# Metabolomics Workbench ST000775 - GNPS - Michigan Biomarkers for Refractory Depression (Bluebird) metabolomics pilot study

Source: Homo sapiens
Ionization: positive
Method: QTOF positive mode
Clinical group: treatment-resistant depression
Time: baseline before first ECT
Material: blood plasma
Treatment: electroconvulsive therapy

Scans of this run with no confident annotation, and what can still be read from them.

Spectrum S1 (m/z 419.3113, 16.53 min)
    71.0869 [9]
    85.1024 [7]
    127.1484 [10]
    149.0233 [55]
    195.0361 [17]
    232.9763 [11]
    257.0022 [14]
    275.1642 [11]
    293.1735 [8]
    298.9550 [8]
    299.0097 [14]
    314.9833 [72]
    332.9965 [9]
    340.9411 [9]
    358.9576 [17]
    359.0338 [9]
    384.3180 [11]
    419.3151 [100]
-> Ion formula C26H43O4+; adduct and structure open.

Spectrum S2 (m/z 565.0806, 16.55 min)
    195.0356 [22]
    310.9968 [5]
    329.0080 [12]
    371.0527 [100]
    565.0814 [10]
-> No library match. Ranked ion formulas (unconfirmed): C27H22N2O8PS+, score 0.09.

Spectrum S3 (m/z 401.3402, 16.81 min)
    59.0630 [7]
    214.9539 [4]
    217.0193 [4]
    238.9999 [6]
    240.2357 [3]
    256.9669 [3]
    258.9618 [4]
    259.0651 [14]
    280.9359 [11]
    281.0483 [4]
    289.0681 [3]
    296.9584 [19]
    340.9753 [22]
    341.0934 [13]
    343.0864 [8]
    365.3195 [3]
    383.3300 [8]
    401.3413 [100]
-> Ion formula probably C27H45O2+. This spectrum alone may not be enough to confirm it.

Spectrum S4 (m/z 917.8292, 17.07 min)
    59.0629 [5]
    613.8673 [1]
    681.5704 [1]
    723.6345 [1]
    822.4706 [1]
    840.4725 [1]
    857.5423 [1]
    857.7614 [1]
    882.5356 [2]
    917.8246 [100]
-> Ion formula probably C57H109N2O6+. This ion alone may not settle the call.

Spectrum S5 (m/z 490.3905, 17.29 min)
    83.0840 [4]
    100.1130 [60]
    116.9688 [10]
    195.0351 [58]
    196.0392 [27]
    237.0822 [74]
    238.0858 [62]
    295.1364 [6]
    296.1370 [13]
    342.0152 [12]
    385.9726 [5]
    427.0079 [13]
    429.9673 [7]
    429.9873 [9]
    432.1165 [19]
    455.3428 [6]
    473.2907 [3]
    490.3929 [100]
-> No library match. Ranked ion formulas (unconfirmed): C27H56NO4S+, score 0.09. Small ions: 100.1130 C6H14N+.

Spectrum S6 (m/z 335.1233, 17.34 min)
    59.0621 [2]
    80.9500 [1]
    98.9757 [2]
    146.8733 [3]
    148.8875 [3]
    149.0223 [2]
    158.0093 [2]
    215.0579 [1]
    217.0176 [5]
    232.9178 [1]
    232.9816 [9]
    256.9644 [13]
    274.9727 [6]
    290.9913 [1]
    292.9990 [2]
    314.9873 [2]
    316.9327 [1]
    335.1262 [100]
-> Ion formula probably C19H20NaO4+. This ion alone may not settle the call.

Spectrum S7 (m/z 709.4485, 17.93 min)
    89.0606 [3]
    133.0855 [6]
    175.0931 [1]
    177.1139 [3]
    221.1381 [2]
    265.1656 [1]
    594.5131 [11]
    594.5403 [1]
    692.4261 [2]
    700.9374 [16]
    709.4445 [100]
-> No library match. No formula scored well. Losses from the precursor: NH3 to 692.4261. Small ions: 89.0606 C4H9O2+.

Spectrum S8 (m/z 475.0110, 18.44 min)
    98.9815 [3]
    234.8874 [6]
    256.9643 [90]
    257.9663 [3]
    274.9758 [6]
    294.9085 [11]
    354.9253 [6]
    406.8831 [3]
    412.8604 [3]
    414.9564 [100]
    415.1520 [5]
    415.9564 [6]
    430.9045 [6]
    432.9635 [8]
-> Likely inorganic or metal-containing ion.

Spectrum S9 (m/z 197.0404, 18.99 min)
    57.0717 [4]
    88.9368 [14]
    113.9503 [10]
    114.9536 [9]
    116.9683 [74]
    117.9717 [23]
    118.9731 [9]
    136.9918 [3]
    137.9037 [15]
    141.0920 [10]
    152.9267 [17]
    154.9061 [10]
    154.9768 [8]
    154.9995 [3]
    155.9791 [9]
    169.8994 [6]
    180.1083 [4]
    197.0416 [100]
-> Likely inorganic or metal-containing ion.

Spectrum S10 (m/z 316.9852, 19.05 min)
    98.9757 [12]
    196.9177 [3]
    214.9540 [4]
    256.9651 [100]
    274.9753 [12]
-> Likely inorganic or metal-containing ion.
